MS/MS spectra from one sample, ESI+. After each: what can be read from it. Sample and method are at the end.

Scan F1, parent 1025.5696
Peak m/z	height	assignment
70.065	100	C4H8N+
120.081	73	C8H10N+
217.134	35	C13H17N2O+
245.129	29	C14H17N2O2+
342.181	29	C19H24N3O3+
126.055	22	C6H8NO2+
72.081	21	C4H10N+
245.114	19	C10H17N2O5+
98.060	18	C5H8NO+
195.114	17	C10H15N2O2+
199.145	14	C10H19N2O2+
171.149	13	C9H19N2O+
167.118	12	C9H15N2O+
209.093	10	C10H13N2O3+
86.097	9	C5H12N+
455.265	8
148.061	8	C5H10NO4+
101.071	7	C4H9N2O+
427.271	7
84.045	6	C4H6NO+
208.109	4
131.118	3
Annotation: Ion formula probably C50H77N10O13+. tR 4.9 min.

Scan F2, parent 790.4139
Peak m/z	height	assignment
70.065	100	C4H8N+
229.155	66	C11H21N2O3+
120.081	34	C8H10N+
155.082	31	C7H11N2O2+
136.076	29	C8H10NO+
233.128	23	C13H17N2O2+
383.229	19
230.158	13
217.134	13	C13H17N2O+
261.123	11	C14H17N2O3+
286.176	11	C13H24N3O4+
127.087	6	C6H11N2O+
86.097	5	C5H12N+
601.113	4
71.069	3
70.996	3
299.824	3
183.166	3
318.009	3
387.009	3
273.948	3
302.997	3
Annotation: Tentatively CCC(C)C(NC(=O)C1CCCN1C(=O)CNC(=O)C1CCCN1C(=O)C(Cc1ccccc1)NC(=O)C1CCCN1C(=O)C(N)Cc1ccc(O)cc1)C(=O)O or a related isomer (C41H55N7O9, [M+H]+). tR 5.0 min.
Chance of each structure for C41H55N7O9 [M+H]+: CCC(C)C(NC(=O)C1CCCN1C(=O)CNC(=O)C1CCCN1C(=O)C(Cc1ccccc1)NC(=O)C1CCCN1C(=O)C(N)Cc1ccc(O)cc1)C(=O)O (69%) | CC(C)CC(NC(=O)C1CCCN1C(=O)CNC(=O)C1CCCN1C(=O)C(Cc1ccccc1)NC(=O)C1CCCN1C(=O)C(N)Cc1ccc(O)cc1)C(=O)O (in silico) (3%) | other (28%)

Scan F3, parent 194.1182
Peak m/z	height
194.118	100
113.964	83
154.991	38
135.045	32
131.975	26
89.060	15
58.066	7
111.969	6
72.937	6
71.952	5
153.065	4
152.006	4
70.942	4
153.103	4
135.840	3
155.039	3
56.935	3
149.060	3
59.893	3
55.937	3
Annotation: Ion formula probably C11H16NO2+. Much of the strong signal is not assigned to this ion. tR 5.1 min.

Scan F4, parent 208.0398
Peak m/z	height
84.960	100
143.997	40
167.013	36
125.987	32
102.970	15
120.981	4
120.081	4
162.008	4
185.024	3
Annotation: Reads as calcium adduct ion (CaC7H10N3O2+). tR 5.3 min.

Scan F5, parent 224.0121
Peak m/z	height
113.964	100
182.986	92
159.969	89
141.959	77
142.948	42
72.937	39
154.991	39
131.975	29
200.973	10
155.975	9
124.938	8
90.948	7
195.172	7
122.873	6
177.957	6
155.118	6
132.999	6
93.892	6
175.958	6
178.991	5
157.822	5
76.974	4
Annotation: Likely inorganic or metal-containing ion. tR 5.3 min.

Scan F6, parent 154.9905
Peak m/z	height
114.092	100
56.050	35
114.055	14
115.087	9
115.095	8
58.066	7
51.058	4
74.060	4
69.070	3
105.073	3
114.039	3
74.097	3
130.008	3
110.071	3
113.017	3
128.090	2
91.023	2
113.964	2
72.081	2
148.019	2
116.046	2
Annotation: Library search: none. No formula scored well. tR 5.4 min.

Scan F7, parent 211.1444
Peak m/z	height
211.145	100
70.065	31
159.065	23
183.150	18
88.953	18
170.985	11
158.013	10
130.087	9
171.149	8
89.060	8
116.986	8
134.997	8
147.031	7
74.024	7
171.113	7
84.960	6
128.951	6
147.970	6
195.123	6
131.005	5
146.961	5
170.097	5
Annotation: The ion is C11H19N2O2+. Possibly formed in the source. tR 5.1 min.

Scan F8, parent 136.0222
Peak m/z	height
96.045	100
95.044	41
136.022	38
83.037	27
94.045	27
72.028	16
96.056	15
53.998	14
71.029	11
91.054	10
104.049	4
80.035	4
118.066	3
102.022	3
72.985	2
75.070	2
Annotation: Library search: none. No formula scored well. tR 5.4 min.

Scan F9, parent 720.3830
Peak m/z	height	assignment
360.192	100	C19H26N3O4+
70.065	64	C4H8N+
263.139	56	C14H19N2O3+
361.195	25
114.092	10	C6H12NO+
72.081	9	C4H10N+
264.143	7
472.000	6
213.160	5	C11H21N2O2+
664.563	5
265.116	5
126.033	5
234.815	5
415.324	5
452.466	4
192.820	4
79.080	4
62.043	4
Annotation: Ion C35H54N5O11+, likely [M+H]+ of C35H53N5O11; structure open. tR 5.1 min.

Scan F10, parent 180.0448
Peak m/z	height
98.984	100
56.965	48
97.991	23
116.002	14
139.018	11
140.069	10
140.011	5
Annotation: Reads as calcium adduct ion (CaC6H10N3O+). tR 5.5 min.

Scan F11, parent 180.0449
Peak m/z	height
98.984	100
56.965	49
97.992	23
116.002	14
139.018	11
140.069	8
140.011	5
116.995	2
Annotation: Reads as calcium adduct ion (CaC6H10N3O+). tR 5.1 min.

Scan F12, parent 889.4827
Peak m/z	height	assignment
70.065	100	C4H8N+
229.155	82	C11H21N2O3+
383.229	56
155.082	32	C7H11N2O2+
217.134	32	C13H17N2O+
286.177	21
235.144	20	C13H19N2O2+
245.129	16	C14H17N2O2+
136.076	14	C8H10NO+
127.087	11	C6H11N2O+
263.140	11	C14H19N2O3+
230.158	9
72.081	5	C4H10N+
120.081	5	C8H10N+
384.233	4
183.150	4
613.089	3
883.179	3
776.771	3
298.222	2
260.217	2
305.020	2
Annotation: Tentatively CCC(C)C(NC(=O)C1CCCN1C(=O)CNC(=O)C1CCCN1C(=O)C(Cc1ccccc1)NC(=O)C1CCCN1C(=O)C(Cc1ccc(O)cc1)NC(=O)C(N)C(C)C)C(=O)O or a related isomer (C46H64N8O10, [M+H]+). Class: Carboxylic acids and derivatives. tR 5.1 min.
Chance of each structure for C46H64N8O10 [M+H]+: CCC(C)C(NC(=O)C1CCCN1C(=O)CNC(=O)C1CCCN1C(=O)C(Cc1ccccc1)NC(=O)C1CCCN1C(=O)C(Cc1ccc(O)cc1)NC(=O)C(N)C(C)C)C(=O)O (23%) | CCC(C)C(NC(=O)C1CCCN1C(=O)CNC(=O)C1CCCN1C(=O)C(Cc1ccccc1)NC(=O)C1CCCN1C(=O)C(NC(=O)C(N)Cc1ccc(O)cc1)C(C)C)C(=O)O (in silico) (3%) | other (74%)

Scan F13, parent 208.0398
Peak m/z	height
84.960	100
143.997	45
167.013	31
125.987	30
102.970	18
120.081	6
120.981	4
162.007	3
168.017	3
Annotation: Reads as calcium adduct ion (CaC7H10N3O2+). tR 4.9 min.

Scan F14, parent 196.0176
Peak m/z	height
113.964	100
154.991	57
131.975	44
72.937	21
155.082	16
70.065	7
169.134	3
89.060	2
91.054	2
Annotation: Likely inorganic or metal-containing ion. tR 4.9 min.

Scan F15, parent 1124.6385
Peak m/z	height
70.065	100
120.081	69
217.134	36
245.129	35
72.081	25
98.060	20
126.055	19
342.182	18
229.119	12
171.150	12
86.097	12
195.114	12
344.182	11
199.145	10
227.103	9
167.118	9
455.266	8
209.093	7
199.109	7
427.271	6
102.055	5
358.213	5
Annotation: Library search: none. No formula scored well. Fragments with one fitting formula: 167.118 C9H15N2O+, 126.055 C6H8NO2+, 120.081 C8H10N+, 102.055 C4H8NO2+, 86.097 C5H12N+, 72.081 C4H10N+, 70.065 C4H8N+. Often a marker: 120.081 (phenylalanine immonium), 70.065 (proline immonium); isomers are possible. tR 5.2 min.

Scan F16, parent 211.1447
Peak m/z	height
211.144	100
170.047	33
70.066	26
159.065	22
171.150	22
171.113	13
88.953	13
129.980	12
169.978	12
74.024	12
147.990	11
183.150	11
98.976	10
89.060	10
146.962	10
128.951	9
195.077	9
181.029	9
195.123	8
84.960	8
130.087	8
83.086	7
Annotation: The ion is C11H19N2O2+. tR 5.4 min.

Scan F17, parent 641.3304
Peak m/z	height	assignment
70.065	100	C4H8N+
169.097	32	C8H13N2O2+
356.160	27	C19H22N3O4+
427.198	18	C22H27N4O5+
72.081	16	C4H10N+
240.171	15	C12H22N3O2+
116.071	13	C5H10NO2+
141.103	7	C7H13N2O+
125.012	4
76.110	4
424.890	4
268.166	4
615.835	4
546.690	4
496.398	4
169.991	4
291.285	3
92.886	3
52.900	3
57.081	2
50.059	2
Annotation: Ion formula probably C32H45N6O8+. tR 5.0 min.

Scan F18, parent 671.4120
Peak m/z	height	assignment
70.065	100	C4H8N+
473.277	62	C25H37N4O5+
120.081	40	C8H10N+
217.134	34	C13H17N2O+
245.129	17	C14H17N2O2+
126.055	10	C6H8NO2+
632.654	10
274.070	8
72.081	8	C4H10N+
143.160	7
52.005	7
76.939	6
Annotation: Tentatively CC(C)CC(NC(=O)C(Cc1ccccc1)NC(=O)C1CCCN1C(=O)C1CCCN1C(=O)C(NC(=O)C(N)C(C)C)C(C)C)C(=O)O or a related isomer (C35H54N6O7, [M+H]+). Class: Polypeptides. tR 5.2 min.
Chance of each structure for C35H54N6O7 [M+H]+: CC(C)CC(NC(=O)C(Cc1ccccc1)NC(=O)C1CCCN1C(=O)C1CCCN1C(=O)C(NC(=O)C(N)C(C)C)C(C)C)C(=O)O (57%) | CCC(C)C(NC(=O)C(Cc1ccccc1)NC(=O)C1CCCN1C(=O)C1CCCN1C(=O)C(NC(=O)C(N)C(C)C)C(C)C)C(=O)O (in silico) (4%) | other (39%)

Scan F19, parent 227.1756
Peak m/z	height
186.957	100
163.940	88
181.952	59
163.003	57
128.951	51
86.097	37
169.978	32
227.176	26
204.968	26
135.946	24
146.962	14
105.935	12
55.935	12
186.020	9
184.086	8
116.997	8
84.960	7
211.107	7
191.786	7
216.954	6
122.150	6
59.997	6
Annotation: Ion formula probably C12H23N2O2+. The call may need more than this one scan. Much of the strong signal is not assigned to this ion. tR 5.0 min.

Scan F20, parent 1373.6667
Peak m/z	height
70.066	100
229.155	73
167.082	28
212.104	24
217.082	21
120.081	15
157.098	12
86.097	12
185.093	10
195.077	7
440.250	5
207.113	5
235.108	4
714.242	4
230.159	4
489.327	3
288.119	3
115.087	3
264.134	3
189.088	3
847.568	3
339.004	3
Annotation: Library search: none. No formula scored well. Fragments with one fitting formula: 157.098 C7H13N2O2+, 120.081 C8H10N+, 86.097 C5H12N+, 70.066 C4H8N+. Often a marker: 70.066 (proline immonium); isomers are possible. tR 4.9 min.

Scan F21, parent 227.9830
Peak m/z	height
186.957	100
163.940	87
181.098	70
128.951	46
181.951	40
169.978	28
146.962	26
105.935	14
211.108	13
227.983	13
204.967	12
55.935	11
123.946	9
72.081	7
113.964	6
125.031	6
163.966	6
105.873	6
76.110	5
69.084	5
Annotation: Likely inorganic or metal-containing ion. tR 5.1 min.

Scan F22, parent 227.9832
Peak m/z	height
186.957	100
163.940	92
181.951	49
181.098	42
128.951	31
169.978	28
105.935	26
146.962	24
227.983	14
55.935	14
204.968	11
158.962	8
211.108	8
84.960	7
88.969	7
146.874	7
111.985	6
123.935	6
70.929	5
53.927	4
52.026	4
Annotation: Likely inorganic or metal-containing ion. tR 5.5 min.

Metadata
Organism or sample type: Staphylococcus aureus
MS platform: Q Exactive
Study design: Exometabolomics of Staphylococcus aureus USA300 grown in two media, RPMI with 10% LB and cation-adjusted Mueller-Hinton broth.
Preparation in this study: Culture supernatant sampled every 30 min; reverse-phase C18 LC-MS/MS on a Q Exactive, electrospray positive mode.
Time: 120 min
Method: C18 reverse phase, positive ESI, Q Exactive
Strain: USA300
Medium: RPMI + 10% LB
Material: culture supernatant
Dataset: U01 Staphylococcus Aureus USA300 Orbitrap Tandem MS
Tags: RPMI, CA-MHB, Exometabolomics
